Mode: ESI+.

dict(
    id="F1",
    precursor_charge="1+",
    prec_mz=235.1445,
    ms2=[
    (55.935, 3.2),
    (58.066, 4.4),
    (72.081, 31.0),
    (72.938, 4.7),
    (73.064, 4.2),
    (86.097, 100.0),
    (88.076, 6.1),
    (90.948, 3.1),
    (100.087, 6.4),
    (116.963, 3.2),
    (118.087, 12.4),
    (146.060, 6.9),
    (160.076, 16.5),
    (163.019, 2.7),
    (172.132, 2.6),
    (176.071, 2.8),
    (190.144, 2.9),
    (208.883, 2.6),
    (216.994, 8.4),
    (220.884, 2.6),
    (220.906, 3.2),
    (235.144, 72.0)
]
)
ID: Fragments with one fitting formula: 100.087 C4H10N3+, 88.076 C4H10NO+, 86.097 C5H12N+, 72.081 C4H10N+. Often a marker: 86.097 (leucine or isoleucine immonium); isomers are possible. The spectrum may be mixed. RT 2.2 min. Energy setting: 40.

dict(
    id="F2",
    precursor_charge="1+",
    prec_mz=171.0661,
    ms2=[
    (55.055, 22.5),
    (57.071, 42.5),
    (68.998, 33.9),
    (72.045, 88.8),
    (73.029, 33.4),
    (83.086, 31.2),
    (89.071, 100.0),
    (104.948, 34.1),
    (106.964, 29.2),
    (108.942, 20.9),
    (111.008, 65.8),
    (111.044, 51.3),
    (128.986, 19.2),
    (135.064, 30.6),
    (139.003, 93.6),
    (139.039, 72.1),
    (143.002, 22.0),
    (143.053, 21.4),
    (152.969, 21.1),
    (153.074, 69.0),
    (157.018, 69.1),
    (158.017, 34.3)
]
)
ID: Neutral losses: C2H4O2 to 111.044. Fragments with one fitting formula: 111.044 C6H7O2+, 111.008 C5H3O3+, 89.071 C3H9N2O+, 83.086 C6H11+, 73.029 C3H5O2+, 57.071 C4H9+, 55.055 C4H7+. The spectrum may be mixed. RT 2.2 min. Energy setting: 40.

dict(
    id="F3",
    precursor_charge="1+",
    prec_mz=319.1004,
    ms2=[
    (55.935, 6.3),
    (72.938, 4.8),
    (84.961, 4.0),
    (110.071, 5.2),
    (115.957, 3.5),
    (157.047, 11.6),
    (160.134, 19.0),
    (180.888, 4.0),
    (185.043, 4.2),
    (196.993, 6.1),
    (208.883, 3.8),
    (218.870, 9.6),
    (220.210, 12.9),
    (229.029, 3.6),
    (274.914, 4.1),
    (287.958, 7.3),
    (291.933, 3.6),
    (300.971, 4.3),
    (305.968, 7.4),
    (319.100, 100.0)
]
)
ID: Neutral losses: C6H10O5 to 157.047. Fragments with one fitting formula: 110.071 C5H8N3+. Often a marker: 110.071 (histidine immonium); isomers are possible. RT 2.2 min. Energy setting: 40.

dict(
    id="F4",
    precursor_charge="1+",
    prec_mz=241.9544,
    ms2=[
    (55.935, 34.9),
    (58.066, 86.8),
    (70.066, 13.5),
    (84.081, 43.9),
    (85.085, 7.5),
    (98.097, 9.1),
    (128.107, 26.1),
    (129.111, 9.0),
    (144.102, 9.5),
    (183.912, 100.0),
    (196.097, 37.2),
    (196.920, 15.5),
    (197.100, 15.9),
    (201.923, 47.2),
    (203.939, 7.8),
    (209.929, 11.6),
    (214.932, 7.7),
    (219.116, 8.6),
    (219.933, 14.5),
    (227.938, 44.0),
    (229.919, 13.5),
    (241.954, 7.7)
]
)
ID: Likely iron adduct ion: FeC4H10O6S+. Estimated probability 0.90. The spectrum may be mixed. RT 2.2 min. Energy setting: 40.

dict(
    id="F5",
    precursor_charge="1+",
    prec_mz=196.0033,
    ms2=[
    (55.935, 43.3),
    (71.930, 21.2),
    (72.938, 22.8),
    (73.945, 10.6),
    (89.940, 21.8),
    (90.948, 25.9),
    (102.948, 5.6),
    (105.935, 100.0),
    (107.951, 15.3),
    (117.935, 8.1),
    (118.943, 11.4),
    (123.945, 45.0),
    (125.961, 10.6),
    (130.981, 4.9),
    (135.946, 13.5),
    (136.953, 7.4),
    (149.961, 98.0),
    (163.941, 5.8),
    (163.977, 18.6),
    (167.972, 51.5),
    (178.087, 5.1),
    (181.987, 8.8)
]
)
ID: Reads as inorganic or metal-containing ion. Estimated probability 0.80. RT 2.2 min. Energy setting: 40.

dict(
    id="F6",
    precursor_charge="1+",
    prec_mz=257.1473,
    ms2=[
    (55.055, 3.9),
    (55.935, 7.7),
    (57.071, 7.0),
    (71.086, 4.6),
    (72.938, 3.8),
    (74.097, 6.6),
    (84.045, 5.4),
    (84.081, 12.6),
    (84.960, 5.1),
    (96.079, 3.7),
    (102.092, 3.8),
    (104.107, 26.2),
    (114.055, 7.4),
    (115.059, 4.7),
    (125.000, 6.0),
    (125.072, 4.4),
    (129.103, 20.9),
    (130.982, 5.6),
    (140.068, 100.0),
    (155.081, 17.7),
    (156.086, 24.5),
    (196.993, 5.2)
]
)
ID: Composition C10H22N2NaO4+; not identified further. A better scan would help confirm this. Estimated probability 0.95. The spectrum may be mixed. RT 2.2 min. Energy setting: 40.
Peak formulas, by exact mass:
  57.071: C4H9+
  71.086: C5H11+ (C5H11N2NaO4 lost)
  74.097: C4H12N+ (C6H10NNaO4 lost)
  84.045: C4H6NO+ (C6H16NNaO3 lost)
  84.081: C5H10N+ (C5H12NNaO4 lost)
  104.107: C5H14NO+ (C5H8NNaO3 lost)
  114.055: C5H8NO2+ (C5H14NNaO2 lost)
  125.072: C6H9N2O+ (C4H13NaO3 lost)
  129.103: C6H13N2O+ (C4H9NaO3 lost)
  140.068: C5H11NNaO2+ (C5H11NO2 lost)
  155.081: C7H11N2O2+ (C3H11NaO2 lost)

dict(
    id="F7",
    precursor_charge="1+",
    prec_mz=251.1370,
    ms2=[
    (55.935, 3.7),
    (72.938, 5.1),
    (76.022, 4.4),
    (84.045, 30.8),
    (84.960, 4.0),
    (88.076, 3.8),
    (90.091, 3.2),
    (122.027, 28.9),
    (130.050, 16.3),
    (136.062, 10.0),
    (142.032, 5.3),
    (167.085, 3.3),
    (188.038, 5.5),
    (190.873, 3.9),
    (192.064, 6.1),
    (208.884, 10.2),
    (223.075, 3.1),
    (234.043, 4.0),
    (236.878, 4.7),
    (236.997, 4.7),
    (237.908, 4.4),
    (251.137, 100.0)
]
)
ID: Composition C11H20N2NaO3+; not identified further. Another ion of the same compound would help confirm this. The spectrum may be mixed. RT 2.2 min. Energy setting: 40.

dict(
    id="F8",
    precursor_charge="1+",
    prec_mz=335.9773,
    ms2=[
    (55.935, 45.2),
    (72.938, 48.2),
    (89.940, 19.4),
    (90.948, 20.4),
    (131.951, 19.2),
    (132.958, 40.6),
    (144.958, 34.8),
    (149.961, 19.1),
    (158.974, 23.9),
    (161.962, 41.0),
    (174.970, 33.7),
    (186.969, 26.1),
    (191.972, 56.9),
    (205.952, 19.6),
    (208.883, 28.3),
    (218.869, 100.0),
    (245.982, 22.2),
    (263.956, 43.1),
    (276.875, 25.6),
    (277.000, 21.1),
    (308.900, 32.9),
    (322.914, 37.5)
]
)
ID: Reads as inorganic or metal-containing ion. Estimated probability 0.80. RT 2.2 min. Energy setting: 40.

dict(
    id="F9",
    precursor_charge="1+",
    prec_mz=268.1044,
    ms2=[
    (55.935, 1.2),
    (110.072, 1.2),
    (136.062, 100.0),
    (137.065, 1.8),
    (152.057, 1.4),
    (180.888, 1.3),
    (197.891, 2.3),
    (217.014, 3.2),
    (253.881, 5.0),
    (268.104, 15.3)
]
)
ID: [M+H]+ of C10H13N5O4; a weak lead is Adenosine, Nc1ncnc2c1ncn2C1OC(CO)C(O)C1O or something close to it. Likely class: Purine nucleosides. Estimated probability 0.56. RT 2.1 min. Energy setting: 40.
Structure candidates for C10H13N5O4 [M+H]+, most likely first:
  Adenosine, Nc1ncnc2c1ncn2C1OC(CO)C(O)C1O (0.36)
  2-(6-aminopurin-9-yl)-5-methoxyoxolane-3,4-diol, COC1OC(n2cnc3c(N)ncnc32)C(O)C1O (0.06)
  2-(hydroxymethyl)-5-(2-imino-1H-purin-9-yl)oxolane-3,4-diol, N=c1nc2c(c[nH]1)ncn2C1OC(CO)C(O)C1O (0.04)
  something else (0.54)
Peak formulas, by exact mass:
  136.062: C5H6N5+ (C5H8O4 lost)
  268.104: C10H14N5O4+ precursor

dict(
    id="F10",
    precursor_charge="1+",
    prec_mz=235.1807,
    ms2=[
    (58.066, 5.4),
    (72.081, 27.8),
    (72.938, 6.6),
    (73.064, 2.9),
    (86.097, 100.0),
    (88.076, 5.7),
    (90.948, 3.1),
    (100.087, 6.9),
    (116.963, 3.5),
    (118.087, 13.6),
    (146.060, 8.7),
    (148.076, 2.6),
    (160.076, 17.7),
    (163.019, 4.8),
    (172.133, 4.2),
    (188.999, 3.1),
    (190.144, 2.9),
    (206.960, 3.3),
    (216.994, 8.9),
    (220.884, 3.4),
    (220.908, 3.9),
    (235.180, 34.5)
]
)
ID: Likely formula C14H22N2O ([M+H]+, ion C14H23N2O+). Likely class: Carboxylic acids and derivatives. Estimated probability 0.86. The spectrum may be mixed. RT 2.2 min. Energy setting: 40.
Peak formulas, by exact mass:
  58.066: C3H8N+ (C11H15NO lost)
  72.081: C4H10N+ (C10H13NO lost)
  86.097: C5H12N+ (C9H11NO lost)
  88.076: C4H10NO+ (C10H13N lost)
  235.180: C14H23N2O+ precursor

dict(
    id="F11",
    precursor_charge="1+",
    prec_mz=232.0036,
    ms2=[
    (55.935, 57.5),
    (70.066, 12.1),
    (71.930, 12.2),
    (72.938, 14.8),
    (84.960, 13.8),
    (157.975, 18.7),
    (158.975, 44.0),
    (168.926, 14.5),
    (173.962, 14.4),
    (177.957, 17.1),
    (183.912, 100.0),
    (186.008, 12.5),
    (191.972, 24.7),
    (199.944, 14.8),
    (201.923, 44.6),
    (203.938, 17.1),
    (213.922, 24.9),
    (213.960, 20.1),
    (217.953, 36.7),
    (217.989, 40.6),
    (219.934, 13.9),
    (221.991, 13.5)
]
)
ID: Reads as inorganic or metal-containing ion. Estimated probability 0.80. The spectrum may be mixed. RT 2.2 min. Energy setting: 40.

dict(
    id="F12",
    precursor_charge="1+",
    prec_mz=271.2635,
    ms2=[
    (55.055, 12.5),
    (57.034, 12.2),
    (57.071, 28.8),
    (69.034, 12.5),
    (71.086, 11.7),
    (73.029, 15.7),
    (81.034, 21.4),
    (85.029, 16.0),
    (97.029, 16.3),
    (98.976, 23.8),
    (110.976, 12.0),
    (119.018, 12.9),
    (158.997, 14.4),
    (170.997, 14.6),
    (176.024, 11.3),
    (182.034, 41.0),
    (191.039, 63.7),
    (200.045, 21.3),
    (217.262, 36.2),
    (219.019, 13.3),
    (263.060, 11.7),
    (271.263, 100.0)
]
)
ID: Likely formula C17H34O2 ([M+H]+, ion C17H35O2+). Some main peaks are unassigned, so the spectrum may be mixed. RT 2.2 min. Energy setting: 40.

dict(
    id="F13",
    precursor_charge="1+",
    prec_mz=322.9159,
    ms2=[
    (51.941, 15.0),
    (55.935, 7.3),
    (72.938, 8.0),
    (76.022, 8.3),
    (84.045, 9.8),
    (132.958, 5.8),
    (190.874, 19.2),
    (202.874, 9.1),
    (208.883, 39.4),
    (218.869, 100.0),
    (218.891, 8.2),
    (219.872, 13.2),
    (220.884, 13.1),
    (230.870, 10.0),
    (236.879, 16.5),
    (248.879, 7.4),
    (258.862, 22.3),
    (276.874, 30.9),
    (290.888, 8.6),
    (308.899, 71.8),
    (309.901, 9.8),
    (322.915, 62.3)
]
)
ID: Reads as inorganic or metal-containing ion. Estimated probability 0.80. RT 2.2 min. Energy setting: 40.

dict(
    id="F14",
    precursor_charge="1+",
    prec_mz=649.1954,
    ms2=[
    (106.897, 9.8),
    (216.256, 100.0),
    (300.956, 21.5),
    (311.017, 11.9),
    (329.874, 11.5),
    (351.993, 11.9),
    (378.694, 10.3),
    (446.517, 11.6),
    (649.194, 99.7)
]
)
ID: Tentative composition C25H38NaO18+. A better scan would help confirm this. Some main peaks are unassigned, so the spectrum may be mixed. RT 2.2 min. Energy setting: 40.

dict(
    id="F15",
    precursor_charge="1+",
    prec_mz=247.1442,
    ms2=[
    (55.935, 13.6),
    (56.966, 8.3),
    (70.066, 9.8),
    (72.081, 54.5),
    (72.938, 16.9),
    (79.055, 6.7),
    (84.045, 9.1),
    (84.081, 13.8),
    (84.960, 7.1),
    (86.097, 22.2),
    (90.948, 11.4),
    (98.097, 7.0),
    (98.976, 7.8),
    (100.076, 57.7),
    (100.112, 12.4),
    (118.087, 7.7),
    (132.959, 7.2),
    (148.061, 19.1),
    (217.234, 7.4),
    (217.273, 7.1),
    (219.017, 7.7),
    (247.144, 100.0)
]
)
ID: Tentative composition C14H19N2O2+. Possibly formed in the source. Estimated probability 0.64. The spectrum may be mixed. RT 2.1 min. Energy setting: 40.
Peak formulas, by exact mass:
  70.066: C4H8N+ (C10H11NO2 lost)
  72.081: C4H10N+ (C10H9NO2 lost)
  79.055: C6H7+ (C8H12N2O2 lost)
  84.045: C4H6NO+ (C10H13NO lost)
  84.081: C5H10N+ (C9H9NO2 lost)
  86.097: C5H12N+ (C9H7NO2 lost)
  98.097: C6H12N+ (C8H7NO2 lost)
  100.076: C5H10NO+ (C9H9NO lost)
  100.112: C6H14N+ (C8H5NO2 lost)
  118.087: C5H12NO2+ (C9H7N lost)
  247.144: C14H19N2O2+ precursor

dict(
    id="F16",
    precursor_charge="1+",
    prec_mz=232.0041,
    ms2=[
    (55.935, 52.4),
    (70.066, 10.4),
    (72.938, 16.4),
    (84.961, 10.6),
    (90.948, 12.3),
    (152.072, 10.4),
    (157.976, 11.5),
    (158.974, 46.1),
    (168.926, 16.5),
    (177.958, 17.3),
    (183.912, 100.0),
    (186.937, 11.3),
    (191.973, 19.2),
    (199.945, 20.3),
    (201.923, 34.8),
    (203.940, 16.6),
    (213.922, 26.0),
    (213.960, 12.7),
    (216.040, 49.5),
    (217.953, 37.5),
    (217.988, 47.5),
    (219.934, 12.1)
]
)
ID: Reads as inorganic or metal-containing ion. Estimated probability 0.80. The spectrum may be mixed. RT 2.2 min. Energy setting: 40.

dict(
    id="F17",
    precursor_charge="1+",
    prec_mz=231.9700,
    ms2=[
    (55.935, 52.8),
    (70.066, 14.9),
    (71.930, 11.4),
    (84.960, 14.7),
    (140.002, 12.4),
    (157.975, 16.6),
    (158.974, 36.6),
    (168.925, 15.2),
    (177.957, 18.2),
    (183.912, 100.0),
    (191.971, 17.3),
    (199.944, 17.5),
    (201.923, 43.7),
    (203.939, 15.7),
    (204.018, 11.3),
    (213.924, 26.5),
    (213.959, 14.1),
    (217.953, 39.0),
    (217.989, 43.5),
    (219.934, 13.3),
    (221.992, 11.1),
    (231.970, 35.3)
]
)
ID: Reads as inorganic or metal-containing ion. Estimated probability 0.80. The spectrum may be mixed. RT 2.2 min. Energy setting: 40.

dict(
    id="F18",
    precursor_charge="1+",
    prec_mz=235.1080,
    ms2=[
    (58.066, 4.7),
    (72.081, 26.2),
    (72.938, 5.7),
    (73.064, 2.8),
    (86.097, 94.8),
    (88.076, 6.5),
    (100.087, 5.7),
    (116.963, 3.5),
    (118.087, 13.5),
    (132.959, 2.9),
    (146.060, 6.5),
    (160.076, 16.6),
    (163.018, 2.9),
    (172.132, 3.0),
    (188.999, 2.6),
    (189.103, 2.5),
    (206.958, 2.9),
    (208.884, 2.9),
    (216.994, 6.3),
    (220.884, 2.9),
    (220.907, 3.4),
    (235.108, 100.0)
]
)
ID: Tentative composition C12H15N2O3+. The spectrum may be mixed. RT 2.2 min. Energy setting: 40.

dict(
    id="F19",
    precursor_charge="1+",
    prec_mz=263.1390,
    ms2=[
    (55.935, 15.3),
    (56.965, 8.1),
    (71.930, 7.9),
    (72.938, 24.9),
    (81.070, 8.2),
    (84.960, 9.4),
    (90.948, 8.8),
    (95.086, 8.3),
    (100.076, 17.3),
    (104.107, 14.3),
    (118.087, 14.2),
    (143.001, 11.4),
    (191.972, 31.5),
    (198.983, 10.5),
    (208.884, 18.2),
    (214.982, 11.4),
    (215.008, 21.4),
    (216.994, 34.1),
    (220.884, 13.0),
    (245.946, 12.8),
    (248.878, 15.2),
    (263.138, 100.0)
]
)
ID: Fragments with one fitting formula: 118.087 C5H12NO2+, 104.107 C5H14NO+, 100.076 C5H10NO+, 95.086 C7H11+, 81.070 C6H9+. Often a marker: 104.107 (choline); isomers are possible. The spectrum may be mixed. RT 2.1 min. Energy setting: 40.

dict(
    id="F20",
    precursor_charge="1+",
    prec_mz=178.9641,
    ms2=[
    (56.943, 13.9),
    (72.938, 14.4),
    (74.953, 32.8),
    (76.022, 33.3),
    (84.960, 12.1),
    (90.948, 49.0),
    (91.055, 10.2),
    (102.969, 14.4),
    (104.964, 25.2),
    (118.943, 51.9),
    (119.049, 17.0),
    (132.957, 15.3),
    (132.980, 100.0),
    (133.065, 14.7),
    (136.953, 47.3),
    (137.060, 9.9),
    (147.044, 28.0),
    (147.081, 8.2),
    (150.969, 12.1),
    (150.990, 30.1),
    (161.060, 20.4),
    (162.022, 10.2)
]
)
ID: Reads as inorganic or metal-containing ion. Estimated probability 0.80. The spectrum may be mixed. RT 2.2 min. Energy setting: 40.

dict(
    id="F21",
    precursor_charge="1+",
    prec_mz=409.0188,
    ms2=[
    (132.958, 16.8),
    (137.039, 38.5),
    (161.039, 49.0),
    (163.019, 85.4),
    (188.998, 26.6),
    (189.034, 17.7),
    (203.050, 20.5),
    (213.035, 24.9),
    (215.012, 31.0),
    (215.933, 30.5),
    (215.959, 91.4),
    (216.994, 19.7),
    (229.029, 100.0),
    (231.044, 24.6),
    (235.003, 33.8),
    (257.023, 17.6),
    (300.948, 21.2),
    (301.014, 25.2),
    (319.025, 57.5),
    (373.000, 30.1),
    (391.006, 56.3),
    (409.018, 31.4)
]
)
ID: Reads as metal adduct ion. Estimated probability 0.76. RT 2.2 min. Energy setting: 40.

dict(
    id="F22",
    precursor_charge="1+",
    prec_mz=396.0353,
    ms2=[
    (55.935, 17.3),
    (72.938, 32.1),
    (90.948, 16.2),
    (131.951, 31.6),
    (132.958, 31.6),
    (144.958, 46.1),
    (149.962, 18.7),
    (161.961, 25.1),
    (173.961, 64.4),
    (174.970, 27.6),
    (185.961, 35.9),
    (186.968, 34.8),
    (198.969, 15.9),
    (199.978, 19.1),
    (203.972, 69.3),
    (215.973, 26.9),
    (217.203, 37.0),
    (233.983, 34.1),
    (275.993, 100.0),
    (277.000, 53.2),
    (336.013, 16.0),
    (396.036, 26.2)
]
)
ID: Reads as inorganic or metal-containing ion. Estimated probability 0.80. RT 2.2 min. Energy setting: 40.

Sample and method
Sample origin: Triticum aestivum
MS platform: Thermo Q Exactive HF-X Orbitrap
Method: positive polarity, C18
Material: grain
Strain: Zhengmai 7698
Extract: 80% methanol
Run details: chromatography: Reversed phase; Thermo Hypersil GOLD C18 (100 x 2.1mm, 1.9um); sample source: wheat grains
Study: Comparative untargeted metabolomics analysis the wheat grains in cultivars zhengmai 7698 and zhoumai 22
